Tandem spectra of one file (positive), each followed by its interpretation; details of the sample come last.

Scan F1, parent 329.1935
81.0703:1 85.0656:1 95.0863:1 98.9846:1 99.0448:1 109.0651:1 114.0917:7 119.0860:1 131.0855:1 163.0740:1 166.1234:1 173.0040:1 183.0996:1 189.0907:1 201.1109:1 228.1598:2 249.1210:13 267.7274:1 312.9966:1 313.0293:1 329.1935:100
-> Best ion formula, uncertain: C15H30NaO6+. This ion alone may not settle the call. RT = 5.8 min

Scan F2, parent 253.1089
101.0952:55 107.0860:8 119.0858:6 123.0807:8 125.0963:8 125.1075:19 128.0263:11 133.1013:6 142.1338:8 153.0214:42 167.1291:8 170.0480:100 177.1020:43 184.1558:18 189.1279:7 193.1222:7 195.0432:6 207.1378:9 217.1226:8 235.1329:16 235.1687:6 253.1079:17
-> Small ions: 133.1013 C10H13+, 125.1075 C7H13N2+, 125.0963 C8H13O+, 123.0807 C8H11O+, 119.0858 C9H11+, 107.0860 C8H11+. Formula: undetermined. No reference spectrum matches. RT = 6.6 min

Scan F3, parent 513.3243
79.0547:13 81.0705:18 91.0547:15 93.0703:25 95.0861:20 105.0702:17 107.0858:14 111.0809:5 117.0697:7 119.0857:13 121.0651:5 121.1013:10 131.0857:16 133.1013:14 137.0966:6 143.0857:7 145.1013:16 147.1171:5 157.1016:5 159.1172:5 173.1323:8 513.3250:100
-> Formula candidates: C28H49O6S+ 0.85. If right, neutral C28H48O6S, [M+H]+. If C28H49O6S+: main product ions: 173.1323 C13H17+, 159.1172 C12H15+, 157.1016 C12H13+, 147.1171 C11H15+, 145.1013 C11H13+, 143.0857 C11H11+, 137.0966 C9H13O+, 133.1013 C10H13+, 131.0857 C10H11+, 121.1013 C9H13+, 121.0651 C8H9O+, 119.0857 C9H11+, 117.0697 C9H9+, 111.0809 C7H11O+, 107.0858 C8H11+, 105.0702 C8H9+, 95.0861 C7H11+, 93.0703 C7H9+, 91.0547 C7H7+, 81.0705 C6H9+, 79.0547 C6H7+. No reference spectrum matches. RT = 6.1 min

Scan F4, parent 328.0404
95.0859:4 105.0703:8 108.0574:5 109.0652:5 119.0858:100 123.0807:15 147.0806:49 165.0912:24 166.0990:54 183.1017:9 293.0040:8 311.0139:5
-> Small ions: 123.0807 C8H11O+, 119.0858 C9H11+, 109.0652 C7H9O+, 105.0703 C8H9+. Formula candidates: C14H15ClNO4S+ 0.38. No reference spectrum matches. RT = 6.8 min

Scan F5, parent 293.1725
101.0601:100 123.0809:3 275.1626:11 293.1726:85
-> Likely formula C15H26O4 ([M+Na]+, ion C15H26NaO4+). Estimated probability 0.78. RT = 6.3 min.
Peak formulas, by exact mass: 101.0601 C5H9O2+ | 275.1626 C15H24NaO3+ | 293.1726 C15H26NaO4+ (precursor)

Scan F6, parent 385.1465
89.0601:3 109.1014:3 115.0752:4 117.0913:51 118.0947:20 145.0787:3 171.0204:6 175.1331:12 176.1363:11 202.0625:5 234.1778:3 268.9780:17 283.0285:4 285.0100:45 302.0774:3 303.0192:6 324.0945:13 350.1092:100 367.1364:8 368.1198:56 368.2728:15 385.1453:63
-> Small ions: 117.0913 C6H13O2+. Formula candidates: C16H26N4O3PS+ 0.34. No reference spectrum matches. RT = 6.5 min

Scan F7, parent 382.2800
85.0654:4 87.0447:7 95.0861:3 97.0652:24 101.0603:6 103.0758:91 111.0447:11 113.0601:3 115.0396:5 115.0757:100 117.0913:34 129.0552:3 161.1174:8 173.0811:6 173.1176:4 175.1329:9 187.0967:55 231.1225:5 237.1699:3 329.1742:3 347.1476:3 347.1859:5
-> Likely formula C18H36O7 ([M+NH4]+, ion C18H40NO7+). This scan alone may not settle the call. Estimated probability 0.90. RT = 6.6 min.
Peak formulas, by exact mass: 87.0447 C4H7O2+ | 97.0652 C6H9O+ | 101.0603 C5H9O2+ | 103.0758 C5H11O2+ | 111.0447 C6H7O2+ | 115.0396 C5H7O3+ | 115.0757 C6H11O2+ | 117.0913 C6H13O2+ | 161.1174 C8H17O3+ | 173.0811 C8H13O4+ | 173.1176 C9H17O3+ | 175.1329 C9H19O3+ | 187.0967 C9H15O4+

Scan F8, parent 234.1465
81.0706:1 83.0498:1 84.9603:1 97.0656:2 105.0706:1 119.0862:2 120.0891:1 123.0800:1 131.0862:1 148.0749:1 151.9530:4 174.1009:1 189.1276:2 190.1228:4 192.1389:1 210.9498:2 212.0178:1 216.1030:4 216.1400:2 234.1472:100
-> Composition C12H21NNaO2+; not identified further. This ion alone may not settle the call. RT = 6.9 min

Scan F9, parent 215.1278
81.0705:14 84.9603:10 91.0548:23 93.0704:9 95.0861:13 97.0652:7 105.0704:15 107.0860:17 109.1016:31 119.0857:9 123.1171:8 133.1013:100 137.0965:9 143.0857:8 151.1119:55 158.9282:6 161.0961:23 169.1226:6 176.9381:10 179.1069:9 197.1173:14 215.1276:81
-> Tentatively the lipid FA 11:2;O2 (C11H18O4, [M+H]+). Estimated probability 0.60. RT = 6.2 min.
Peak formulas, by exact mass: 81.0705 C6H9+ | 91.0548 C7H7+ | 93.0704 C7H9+ | 95.0861 C7H11+ | 97.0652 C6H9O+ | 105.0704 C8H9+ | 107.0860 C8H11+ | 109.1016 C8H13+ | 119.0857 C9H11+ | 123.1171 C9H15+ | 133.1013 C10H13+ | 137.0965 C9H13O+ | 143.0857 C11H11+ | 151.1119 C10H15O+ | 161.0961 C11H13O+ | 169.1226 C10H17O2+ | 179.1069 C11H15O2+ | 197.1173 C11H17O3+ | 215.1276 C11H19O4+ (precursor)

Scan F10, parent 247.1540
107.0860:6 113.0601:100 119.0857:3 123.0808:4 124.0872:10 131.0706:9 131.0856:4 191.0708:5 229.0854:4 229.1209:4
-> Likely formula C12H22O5 ([M+H]+, ion C12H23O5+). Estimated probability 0.76. RT = 6.3 min.
Peak formulas, by exact mass: 107.0860 C8H11+ | 113.0601 C6H9O2+ | 131.0706 C6H11O3+

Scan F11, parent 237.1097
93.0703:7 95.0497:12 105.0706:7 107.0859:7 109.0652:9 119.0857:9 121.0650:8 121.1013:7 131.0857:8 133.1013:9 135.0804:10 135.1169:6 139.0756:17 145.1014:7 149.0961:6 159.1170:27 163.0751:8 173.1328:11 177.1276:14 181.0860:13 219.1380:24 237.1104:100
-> Composition C11H18NaO4+; not identified further. This ion alone may not settle the call. Estimated probability 0.98. RT = 6.2 min.
Peak formulas, by exact mass: 93.0703 C7H9+ | 95.0497 C6H7O+ | 105.0706 C8H9+ | 107.0859 C8H11+ | 109.0652 C7H9O+ | 119.0857 C9H11+ | 121.0650 C8H9O+ | 121.1013 C9H13+ | 131.0857 C10H11+ | 133.1013 C10H13+ | 135.0804 C9H11O+ | 135.1169 C10H15+ | 139.0756 C8H11O2+ | 145.1014 C11H13+ | 149.0961 C10H13O+ | 163.0751 C10H11O2+ | 181.0860 C10H13O3+ | 237.1104 C11H18NaO4+ (precursor)

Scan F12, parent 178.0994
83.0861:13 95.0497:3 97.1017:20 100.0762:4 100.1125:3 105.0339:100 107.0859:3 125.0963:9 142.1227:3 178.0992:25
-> [M+H]+ of C8H16ClNO; best candidate, uncertain: 8-chlorooctanamide, NC(=O)CCCCCCCCl. Estimated probability 0.57. RT = 6.8 min.
Ranked candidates for C8H16ClNO [M+H]+: 8-chlorooctanamide, NC(=O)CCCCCCCCl: 0.57 | something else: 0.43
Peak formulas, by exact mass: 83.0861 C6H11+ | 97.1017 C7H13+ | 100.0762 C5H10NO+ | 178.0992 C8H17ClNO+ (precursor)

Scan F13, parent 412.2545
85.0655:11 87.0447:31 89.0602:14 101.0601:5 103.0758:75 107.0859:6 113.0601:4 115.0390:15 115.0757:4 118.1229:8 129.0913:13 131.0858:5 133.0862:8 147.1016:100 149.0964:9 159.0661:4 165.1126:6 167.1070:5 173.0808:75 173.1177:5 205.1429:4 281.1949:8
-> Likely formula C18H34O9 ([M+NH4]+, ion C18H38NO9+). This scan alone may not settle the call. Estimated probability 0.76. RT = 6.2 min.
Peak formulas, by exact mass: 85.0655 C5H9O+ | 87.0447 C4H7O2+ | 89.0602 C4H9O2+ | 101.0601 C5H9O2+ | 103.0758 C5H11O2+ | 107.0859 C8H11+ | 115.0390 C5H7O3+ | 129.0913 C7H13O2+ | 131.0858 C10H11+ | 133.0862 C6H13O3+ | 147.1016 C7H15O3+ | 149.0964 C10H13O+ | 159.0661 C7H11O4+ | 165.1126 C7H17O4+ | 167.1070 C10H15O2+ | 173.0808 C8H13O4+ | 173.1177 C9H17O3+

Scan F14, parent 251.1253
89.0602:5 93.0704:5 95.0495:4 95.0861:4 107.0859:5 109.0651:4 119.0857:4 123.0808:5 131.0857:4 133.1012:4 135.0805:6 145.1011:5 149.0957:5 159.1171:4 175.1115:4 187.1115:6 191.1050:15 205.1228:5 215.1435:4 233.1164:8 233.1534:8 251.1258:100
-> Likely formula C12H20O4 ([M+Na]+, ion C12H20NaO4+). Estimated probability 0.88. RT = 6.0 min.
Peak formulas, by exact mass: 89.0602 C4H9O2+ | 93.0704 C7H9+ | 95.0495 C6H7O+ | 95.0861 C7H11+ | 107.0859 C8H11+ | 109.0651 C7H9O+ | 119.0857 C9H11+ | 123.0808 C8H11O+ | 131.0857 C10H11+ | 133.1012 C10H13+ | 135.0805 C9H11O+ | 145.1011 C11H13+ | 149.0957 C10H13O+ | 159.1171 C12H15+ | 175.1115 C12H15O+ | 191.1050 C10H16NaO2+ | 233.1164 C12H18NaO3+ | 251.1258 C12H20NaO4+ (precursor)

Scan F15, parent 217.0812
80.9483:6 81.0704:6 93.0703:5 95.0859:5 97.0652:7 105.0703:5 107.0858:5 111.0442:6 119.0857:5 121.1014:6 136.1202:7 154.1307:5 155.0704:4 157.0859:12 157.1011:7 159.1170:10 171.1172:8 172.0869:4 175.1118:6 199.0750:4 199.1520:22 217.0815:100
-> Small ions: 157.1011 C12H13+, 111.0442 C6H7O2+, 105.0703 C8H9+. Formula: undetermined. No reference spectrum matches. RT = 6.0 min

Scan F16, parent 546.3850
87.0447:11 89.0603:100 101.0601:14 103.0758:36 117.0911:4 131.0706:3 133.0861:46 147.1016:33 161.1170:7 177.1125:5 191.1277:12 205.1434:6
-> Best ion formula, uncertain: C25H56NO11+. Class: Organooxygen compounds. Estimated probability 0.61. RT = 6.3 min.
Ranked candidates for C25H52O11 [M+NH4]+: CCCCOCCOCCOCCOCCOCCOCCOCCOCCOCCOCCOC: 0.24 | something else: 0.76
Peak formulas, by exact mass: 87.0447 C4H7O2+ | 89.0603 C4H9O2+ | 101.0601 C5H9O2+ | 103.0758 C5H11O2+ | 117.0911 C6H13O2+ | 133.0861 C6H13O3+ | 147.1016 C7H15O3+ | 161.1170 C8H17O3+ | 177.1125 C8H17O4+ | 191.1277 C9H19O4+ | 205.1434 C10H21O4+

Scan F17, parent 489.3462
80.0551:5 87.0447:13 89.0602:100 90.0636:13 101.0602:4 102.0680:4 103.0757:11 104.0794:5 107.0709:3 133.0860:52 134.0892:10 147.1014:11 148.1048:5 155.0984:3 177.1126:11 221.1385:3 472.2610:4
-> Likely formula C22H46O10 ([M+NH4]+, ion C22H50NO10+). What was isolated is the M+1 isotope of that ion. Estimated probability 0.92. RT = 5.7 min

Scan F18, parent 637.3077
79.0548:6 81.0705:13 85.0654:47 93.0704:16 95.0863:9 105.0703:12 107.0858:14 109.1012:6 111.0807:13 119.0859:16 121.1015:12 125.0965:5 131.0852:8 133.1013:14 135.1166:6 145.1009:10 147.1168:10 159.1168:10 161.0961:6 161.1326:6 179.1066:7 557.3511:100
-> Small ions: 161.1326 C12H17+, 159.1168 C12H15+, 147.1168 C11H15+, 133.1013 C10H13+, 121.1015 C9H13+, 119.0859 C9H11+, 111.0807 C7H11O+, 109.1012 C8H13+, 107.0858 C8H11+, 105.0703 C8H9+, 95.0863 C7H11+, 93.0704 C7H9+, 85.0654 C5H9O+, 81.0705 C6H9+, 79.0548 C6H7+. Formula: undetermined. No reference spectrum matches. RT = 6.4 min

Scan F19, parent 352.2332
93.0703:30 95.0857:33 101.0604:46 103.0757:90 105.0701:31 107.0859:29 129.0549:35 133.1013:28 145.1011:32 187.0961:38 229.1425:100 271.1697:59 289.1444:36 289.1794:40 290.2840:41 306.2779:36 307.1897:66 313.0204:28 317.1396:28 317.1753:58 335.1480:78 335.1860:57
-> Composition C16H34NO7+; not identified further. This scan alone may not settle the call. RT = 6.8 min

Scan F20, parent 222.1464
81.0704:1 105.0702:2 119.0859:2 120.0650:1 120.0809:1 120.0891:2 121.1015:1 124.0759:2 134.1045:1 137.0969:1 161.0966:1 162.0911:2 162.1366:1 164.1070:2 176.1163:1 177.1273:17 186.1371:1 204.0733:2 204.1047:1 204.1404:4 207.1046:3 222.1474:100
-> Composition C11H21NNaO2+; not identified further. This ion alone may not settle the call. RT = 6.4 min

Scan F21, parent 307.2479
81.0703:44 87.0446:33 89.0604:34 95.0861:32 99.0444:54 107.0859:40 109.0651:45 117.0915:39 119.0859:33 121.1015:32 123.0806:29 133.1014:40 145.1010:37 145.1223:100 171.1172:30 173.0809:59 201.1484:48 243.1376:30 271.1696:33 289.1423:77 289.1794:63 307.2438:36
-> Best ion formula, uncertain: C16H35O5+. Estimated probability 0.68. RT = 6.2 min.
Ranked candidates for C16H34O5 [M+H]+: CCCCCCCCOCCOCCOCCOCCO: 0.18 | something else: 0.82
Peak formulas, by exact mass: 81.0703 C6H9+ | 87.0446 C4H7O2+ | 89.0604 C4H9O2+ | 95.0861 C7H11+ | 99.0444 C5H7O2+ | 107.0859 C8H11+ | 109.0651 C7H9O+ | 117.0915 C6H13O2+ | 119.0859 C9H11+ | 121.1015 C9H13+ | 123.0806 C8H11O+ | 133.1014 C10H13+ | 145.1010 C11H13+ | 145.1223 C8H17O2+

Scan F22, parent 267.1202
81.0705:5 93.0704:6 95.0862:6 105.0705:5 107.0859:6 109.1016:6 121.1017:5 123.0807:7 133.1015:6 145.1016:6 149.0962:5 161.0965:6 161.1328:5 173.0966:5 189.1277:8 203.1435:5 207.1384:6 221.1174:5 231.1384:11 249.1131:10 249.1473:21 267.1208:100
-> Best ion formula, uncertain: C12H20NaO5+. The call may need more than this one scan. Estimated probability 0.51. RT = 5.9 min.
Peak formulas, by exact mass: 81.0705 C6H9+ | 93.0704 C7H9+ | 95.0862 C7H11+ | 105.0705 C8H9+ | 107.0859 C8H11+ | 109.1016 C8H13+ | 121.1017 C9H13+ | 123.0807 C8H11O+ | 133.1015 C10H13+ | 145.1016 C11H13+ | 149.0962 C10H13O+ | 161.0965 C11H13O+ | 173.0966 C12H13O+ | 267.1208 C12H20NaO5+ (precursor)

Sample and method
Source given for the study: environmental samples
Acquired on: Q Exactive
Preparation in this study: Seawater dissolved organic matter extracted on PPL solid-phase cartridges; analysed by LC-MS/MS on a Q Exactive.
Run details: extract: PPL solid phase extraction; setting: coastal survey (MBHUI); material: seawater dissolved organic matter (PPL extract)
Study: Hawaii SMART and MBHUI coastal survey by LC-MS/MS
